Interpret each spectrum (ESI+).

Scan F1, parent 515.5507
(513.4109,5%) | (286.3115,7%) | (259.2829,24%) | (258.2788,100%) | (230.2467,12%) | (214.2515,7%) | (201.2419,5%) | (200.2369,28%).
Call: Tentative composition C32H71N2O2+. (p = 0.66). RT 11.5 min.
Peak assignments: 200.2369 = C13H30N+ | 214.2515 = C14H32N+ | 230.2467 = C14H32NO+ | 258.2788 = C16H36NO+

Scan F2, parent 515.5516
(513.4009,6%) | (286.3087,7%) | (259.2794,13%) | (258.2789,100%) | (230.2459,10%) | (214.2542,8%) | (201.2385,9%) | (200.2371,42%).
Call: Tentative composition C32H71N2O2+. (p = 0.66). RT 11.5 min.
Peak assignments: 200.2371 = C13H30N+ | 230.2459 = C14H32NO+ | 258.2789 = C16H36NO+ | 286.3087 = C18H40NO+

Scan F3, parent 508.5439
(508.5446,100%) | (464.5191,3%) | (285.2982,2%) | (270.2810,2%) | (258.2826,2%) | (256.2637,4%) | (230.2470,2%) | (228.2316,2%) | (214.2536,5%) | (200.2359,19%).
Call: Ranked ion formulas (unconfirmed): C34H70NO+ (51% of fragment height). The first would be C34H69NO as [M+H]+. Assuming C34H70NO+: peaks explained: 464.5191 C32H66N+, 230.2470 C14H32NO+, 228.2316 C14H30NO+, 200.2359 C13H30N+. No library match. RT 11.6 min.

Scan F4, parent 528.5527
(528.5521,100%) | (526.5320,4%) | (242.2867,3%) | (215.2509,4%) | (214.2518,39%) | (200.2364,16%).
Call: Ranked ion formulas (unconfirmed): C37H70N+ (76% of fragment height). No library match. RT 11.6 min.

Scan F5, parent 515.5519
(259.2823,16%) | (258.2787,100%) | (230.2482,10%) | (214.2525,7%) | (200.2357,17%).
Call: Tentative composition C32H71N2O2+. (p = 0.66). RT 11.9 min.
Peak assignments: 200.2357 = C13H30N+ | 214.2525 = C14H32N+ | 258.2787 = C16H36NO+

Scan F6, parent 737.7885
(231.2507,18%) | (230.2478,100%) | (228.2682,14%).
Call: Ranked ion formulas (unconfirmed): C48H101N2O2+ (57% of fragment height). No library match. RT 11.9 min.

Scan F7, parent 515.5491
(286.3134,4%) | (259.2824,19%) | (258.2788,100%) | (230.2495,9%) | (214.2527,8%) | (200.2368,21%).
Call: Tentative composition C32H71N2O2+. (p = 0.66). RT 11.9 min.
Peak assignments: 200.2368 = C13H30N+ | 214.2527 = C14H32N+ | 258.2788 = C16H36NO+

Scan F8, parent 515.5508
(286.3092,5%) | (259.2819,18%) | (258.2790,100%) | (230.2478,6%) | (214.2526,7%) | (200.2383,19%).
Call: Tentative composition C32H71N2O2+. (p = 0.66). RT 11.9 min.
Peak assignments: 214.2526 = C14H32N+ | 230.2478 = C14H32NO+ | 258.2790 = C16H36NO+ | 286.3092 = C18H40NO+

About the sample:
Source given for the study: food metagenome
Acquired on: maXis
Method: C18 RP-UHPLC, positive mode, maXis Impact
Extract: ethanol
Title: GFOP - Food - Plate8 normalLQ
MassIVE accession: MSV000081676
